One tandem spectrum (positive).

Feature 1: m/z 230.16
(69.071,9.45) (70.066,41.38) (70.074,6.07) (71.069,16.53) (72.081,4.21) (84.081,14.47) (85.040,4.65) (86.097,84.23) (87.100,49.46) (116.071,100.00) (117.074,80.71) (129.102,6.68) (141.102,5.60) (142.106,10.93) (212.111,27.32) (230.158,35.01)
Unassigned. tR 1.5 min.

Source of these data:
Mass spectrometer: Q Exactive Plus
Preparation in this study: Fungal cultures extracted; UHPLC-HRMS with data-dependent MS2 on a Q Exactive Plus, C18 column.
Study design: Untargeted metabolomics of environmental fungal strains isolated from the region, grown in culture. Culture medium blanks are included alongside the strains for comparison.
Sample metadata: run type: medium control; method: UHPLC-HRMS ddMS2 C18 Q Exactive Plus
Dataset: environmental fungi dataset 01
